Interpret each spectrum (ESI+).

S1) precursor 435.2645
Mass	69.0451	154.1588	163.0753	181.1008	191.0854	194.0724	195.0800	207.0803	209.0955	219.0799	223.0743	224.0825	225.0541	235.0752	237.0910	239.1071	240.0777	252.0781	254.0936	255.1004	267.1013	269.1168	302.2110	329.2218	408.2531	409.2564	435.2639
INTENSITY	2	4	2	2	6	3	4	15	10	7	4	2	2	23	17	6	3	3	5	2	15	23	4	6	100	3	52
assignment	-	-	-	-	C15H11+	-	-	C15H11O+	C15H13O+	C16H11O+	C15H11O2+	-	-	C16H11O2+	C16H13O2+	C16H15O2+	-	-	-	-	C17H15O3+	C17H17O3+	-	C20H29N2O2+	C26H34NO3+ (loss of HCN)	-	C27H35N2O3+ (precursor)
-> Best ion formula, uncertain: C27H35N2O3+. Confidence 0.52. RT 5.2 min.

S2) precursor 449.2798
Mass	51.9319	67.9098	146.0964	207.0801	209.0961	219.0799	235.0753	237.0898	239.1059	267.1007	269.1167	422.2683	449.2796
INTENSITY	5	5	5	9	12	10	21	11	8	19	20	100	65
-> Formula candidates: C28H37N2O3+ (score 0.38, explains 91%). Losses from the precursor: HCN to 422.2683. RT 5.5 min.

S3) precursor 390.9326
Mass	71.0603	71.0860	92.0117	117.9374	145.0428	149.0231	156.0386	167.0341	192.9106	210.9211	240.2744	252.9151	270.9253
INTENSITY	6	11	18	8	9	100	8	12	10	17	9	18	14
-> Small ions: 71.0860 C5H11+, 71.0603 C3H7N2+. RT 3.6 min.

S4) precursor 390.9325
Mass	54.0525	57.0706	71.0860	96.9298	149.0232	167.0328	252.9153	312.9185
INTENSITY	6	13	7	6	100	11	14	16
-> Small ions: 71.0860 C5H11+, 57.0706 C4H9+. RT 4.5 min.

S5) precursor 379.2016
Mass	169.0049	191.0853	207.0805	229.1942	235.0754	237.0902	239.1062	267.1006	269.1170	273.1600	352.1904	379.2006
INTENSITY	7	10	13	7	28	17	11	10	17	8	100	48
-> Formula candidates: C23H27N2O3+ (score 0.62, explains 94%). If right, neutral C23H26N2O3, [M+H]+. If C23H27N2O3+: assigned ions: 352.1904 C22H26NO3+, 273.1600 C16H21N2O2+, 269.1170 C17H17O3+, 267.1006 C17H15O3+, 239.1062 C16H15O2+, 237.0902 C16H13O2+, 235.0754 C16H11O2+, 207.0805 C15H11O+, 191.0853 C15H11+. Losses from the precursor: HCN to 352.1904. RT 3.8 min.

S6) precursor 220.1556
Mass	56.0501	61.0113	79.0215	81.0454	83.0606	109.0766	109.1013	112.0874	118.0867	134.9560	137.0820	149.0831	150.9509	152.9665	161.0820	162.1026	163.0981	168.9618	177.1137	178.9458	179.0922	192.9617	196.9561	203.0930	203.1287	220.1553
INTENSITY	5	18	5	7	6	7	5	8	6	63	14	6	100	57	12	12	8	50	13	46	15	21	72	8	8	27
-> Losses from the precursor: C3H9N to 161.0820. Small ions: 118.0867 C5H12NO2+, 109.0766 C6H9N2+, 83.0606 C4H7N2+, 81.0454 C4H5N2+. RT 5.9 min.

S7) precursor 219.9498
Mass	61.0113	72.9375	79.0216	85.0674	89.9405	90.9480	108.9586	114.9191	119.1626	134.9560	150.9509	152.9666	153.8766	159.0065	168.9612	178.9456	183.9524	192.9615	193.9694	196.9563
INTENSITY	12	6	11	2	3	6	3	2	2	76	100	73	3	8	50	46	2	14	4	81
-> Reads as inorganic or metal-containing ion. Confidence 0.80. RT 2.7 min.

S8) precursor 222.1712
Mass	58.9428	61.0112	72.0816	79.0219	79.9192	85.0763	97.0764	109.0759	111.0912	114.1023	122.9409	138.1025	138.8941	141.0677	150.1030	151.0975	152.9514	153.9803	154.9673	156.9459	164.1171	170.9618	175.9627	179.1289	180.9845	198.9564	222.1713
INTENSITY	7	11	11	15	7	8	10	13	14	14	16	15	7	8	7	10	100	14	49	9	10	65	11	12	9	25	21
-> C11H20N5+; most likely C11H19N5 as [M+H]+. No structure assigned. Some main peaks are unassigned, so the spectrum may be mixed. RT 5.7 min.

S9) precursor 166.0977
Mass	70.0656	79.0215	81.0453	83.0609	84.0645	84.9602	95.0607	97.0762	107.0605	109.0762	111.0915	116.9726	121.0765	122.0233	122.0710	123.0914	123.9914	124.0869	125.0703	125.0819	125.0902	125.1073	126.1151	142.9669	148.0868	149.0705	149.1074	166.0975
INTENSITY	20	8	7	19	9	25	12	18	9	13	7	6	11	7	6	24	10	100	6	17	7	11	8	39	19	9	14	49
assignment	C4H8N+ (loss of C4H4N2O)	-	C4H5N2+ (loss of C4H7NO)	C4H7N2+ (loss of C4H5NO)	-	-	C5H7N2+ (loss of C3H5NO)	C5H9N2+ (loss of C3H3NO)	C6H7N2+ (loss of C2H5NO)	C6H9N2+ (loss of C2H3NO)	C6H11N2+ (loss of C2HNO)	-	C7H9N2+ (loss of CH3NO)	-	C6H8N3+ (loss of C2H4O)	C7H11N2+ (loss of HNCO)	-	C6H10N3+ (loss of C2H2O)	C6H9N2O+ (loss of C2H3N)	-	-	-	-	-	C8H10N3+ (loss of H2O)	C8H9N2O+ (loss of NH3)	-	C8H12N3O+ (precursor)
-> C8H12N3O+; most likely C8H11N3O as [M+H]+. No structure assigned. Confidence 0.84. RT 5.5 min.
Candidates for C8H11N3O [M+H]+, with the chance of each: CC(=O)Nc1cc(C)cc(N)n1 (in silico) (0.08); CC(=O)Nc1nc(N)ccc1C (in silico) (0.04); CC(=O)Nc1ccc(C)c(N)n1 (in silico) (0.04); something else (0.84)

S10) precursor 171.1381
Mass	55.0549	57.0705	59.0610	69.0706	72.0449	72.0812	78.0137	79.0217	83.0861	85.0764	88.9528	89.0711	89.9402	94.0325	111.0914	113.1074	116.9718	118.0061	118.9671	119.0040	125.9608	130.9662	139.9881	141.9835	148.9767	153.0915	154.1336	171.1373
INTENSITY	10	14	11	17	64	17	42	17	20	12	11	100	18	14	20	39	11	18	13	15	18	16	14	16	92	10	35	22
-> Best ion formula, uncertain: C10H19O2+. Some main peaks are unassigned, so the spectrum may be mixed. RT 4.1 min.

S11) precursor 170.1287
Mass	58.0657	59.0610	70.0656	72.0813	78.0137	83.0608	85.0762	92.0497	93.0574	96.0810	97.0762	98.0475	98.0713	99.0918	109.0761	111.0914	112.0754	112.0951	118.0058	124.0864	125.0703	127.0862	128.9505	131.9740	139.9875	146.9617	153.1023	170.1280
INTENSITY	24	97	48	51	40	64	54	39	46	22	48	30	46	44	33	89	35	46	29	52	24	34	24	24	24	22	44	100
assignment	C3H8N+	C2H7N2+	C4H8N+	C4H10N+ (loss of C4H6N2O)	-	C4H7N2+ (loss of C4H9NO)	C4H9N2+ (loss of C4H7NO)	C6H6N+ (loss of C2H10N2O)	-	C6H10N+ (loss of C2H6N2O)	C5H9N2+ (loss of C3H7NO)	-	C4H8N3+ (loss of C4H8O)	C5H11N2+ (loss of C3H5NO)	C6H9N2+ (loss of C2H7NO)	C6H11N2+ (loss of C2H5NO)	C6H10NO+ (loss of C2H6N2)	-	-	C6H10N3+ (loss of C2H6O)	C6H9N2O+ (loss of C2H7N)	C6H11N2O+ (loss of C2H5N)	-	-	-	-	C8H13N2O+ (loss of NH3)	C8H16N3O+ (precursor)
-> Best ion formula, uncertain: C8H16N3O+. Confidence 0.58. RT 5.7 min.
Candidates for C8H15N3O [M+H]+, with the chance of each: N-[(1-methylpiperidin-4-ylidene)amino]acetamide, CC(=O)NN=C1CCN(C)CC1 (0.08); CC1CC(=O)N2C(C)NCC2N1 (0.06); CN1CCCN2CC(O)CN=C12 (in silico) (0.04); something else (0.82)

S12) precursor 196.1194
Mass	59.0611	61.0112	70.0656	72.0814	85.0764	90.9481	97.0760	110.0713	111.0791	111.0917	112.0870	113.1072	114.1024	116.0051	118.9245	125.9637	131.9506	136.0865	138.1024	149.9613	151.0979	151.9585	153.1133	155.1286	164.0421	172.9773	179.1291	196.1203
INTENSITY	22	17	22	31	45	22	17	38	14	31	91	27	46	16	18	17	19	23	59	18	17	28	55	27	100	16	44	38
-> Losses from the precursor: HNCO to 153.1133, CH3NO to 151.0979. Small ions: 113.1072 C6H13N2+, 85.0764 C4H9N2+, 72.0814 C4H10N+, 59.0611 C2H7N2+. RT 5.7 min.

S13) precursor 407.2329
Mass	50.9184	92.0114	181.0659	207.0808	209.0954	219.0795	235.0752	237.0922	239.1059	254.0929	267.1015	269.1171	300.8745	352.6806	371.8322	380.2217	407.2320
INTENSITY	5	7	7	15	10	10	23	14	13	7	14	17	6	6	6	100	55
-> Formula candidates: C25H31N2O3+ (score 0.59, explains 79%). If right, neutral C25H30N2O3, [M+H]+. If C25H31N2O3+: assigned ions: 380.2217 C24H30NO3+, 269.1171 C17H17O3+, 267.1015 C17H15O3+, 239.1059 C16H15O2+, 237.0922 C16H13O2+, 235.0752 C16H11O2+, 219.0795 C16H11O+, 209.0954 C15H13O+, 207.0808 C15H11O+, 181.0659 C13H9O+. Losses from the precursor: HCN to 380.2217. RT 4.6 min.

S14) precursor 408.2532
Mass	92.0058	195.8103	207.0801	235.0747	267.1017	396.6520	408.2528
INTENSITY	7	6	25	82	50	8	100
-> Formula candidates: C26H34NO3+ (score 0.53, explains 73%). If right, neutral C26H33NO3, [M+H]+. If C26H34NO3+: peaks explained: 267.1017 C17H15O3+, 235.0747 C16H11O2+, 207.0801 C15H11O+. RT 5.2 min.

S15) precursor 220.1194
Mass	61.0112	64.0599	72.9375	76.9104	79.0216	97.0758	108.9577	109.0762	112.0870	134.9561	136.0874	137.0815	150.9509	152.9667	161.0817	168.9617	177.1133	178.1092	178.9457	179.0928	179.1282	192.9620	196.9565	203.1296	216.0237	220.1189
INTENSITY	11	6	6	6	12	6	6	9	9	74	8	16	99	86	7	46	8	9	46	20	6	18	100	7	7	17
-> Best ion formula, uncertain: C10H14N5O+. The call may need more than this one scan. Some main peaks are unassigned, so the spectrum may be mixed. RT 5.6 min.

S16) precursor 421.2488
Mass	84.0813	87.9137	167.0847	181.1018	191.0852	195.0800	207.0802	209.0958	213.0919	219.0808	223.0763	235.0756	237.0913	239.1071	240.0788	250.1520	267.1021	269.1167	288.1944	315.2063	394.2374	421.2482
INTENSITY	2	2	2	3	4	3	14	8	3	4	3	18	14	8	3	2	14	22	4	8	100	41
assignment	-	-	-	-	-	-	C15H11O+	C15H13O+	-	C16H11O+	-	C16H11O2+	C16H13O2+	C16H15O2+	-	-	C17H15O3+	C17H17O3+	-	C19H27N2O2+	C25H32NO3+ (loss of HCN)	C26H33N2O3+ (precursor)
-> Best ion formula, uncertain: C26H33N2O3+. Confidence 0.55. RT 4.9 min.

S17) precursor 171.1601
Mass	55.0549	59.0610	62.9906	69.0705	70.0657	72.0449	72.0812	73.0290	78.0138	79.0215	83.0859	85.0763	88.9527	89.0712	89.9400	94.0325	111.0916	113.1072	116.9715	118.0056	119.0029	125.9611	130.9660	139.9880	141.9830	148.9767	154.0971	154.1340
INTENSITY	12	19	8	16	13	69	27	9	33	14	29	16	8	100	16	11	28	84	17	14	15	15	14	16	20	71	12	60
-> C8H19N4+; most likely C8H18N4 as [M+H]+. No structure assigned. RT 4.5 min.

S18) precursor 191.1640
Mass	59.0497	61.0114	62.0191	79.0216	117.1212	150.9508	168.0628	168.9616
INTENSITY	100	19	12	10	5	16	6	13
assignment	C3H7O+	-	-	-	-	-	-	-
-> Best ion formula, uncertain: C10H23O3+. Confidence 0.50. RT 2.6 min.

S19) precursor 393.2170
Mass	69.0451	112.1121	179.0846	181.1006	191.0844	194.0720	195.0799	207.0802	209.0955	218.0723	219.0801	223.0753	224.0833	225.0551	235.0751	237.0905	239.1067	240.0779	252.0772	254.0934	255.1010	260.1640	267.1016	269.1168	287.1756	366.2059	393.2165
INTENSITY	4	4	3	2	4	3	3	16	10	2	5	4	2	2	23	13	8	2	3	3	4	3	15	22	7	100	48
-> Formula candidates: C24H29N2O3+ (score 0.44, explains 100%). Losses from the precursor: HCN to 366.2059. RT 4.2 min.

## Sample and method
MS platform: LTQ Orbitrap
Study design: A library of pure natural compounds isolated from plants by a company, run as standards for MS/MS spectral reference. No biological comparison is designed.
Preparation in this study: Pure compounds analysed on an LTQ Orbitrap in positive ionisation mode.
Method: LTQ Orbitrap, positive mode
Material: pure plant-derived natural compound
Run type: standard
Project: MSMS-Chooser-[PF021361-STds]
MassIVE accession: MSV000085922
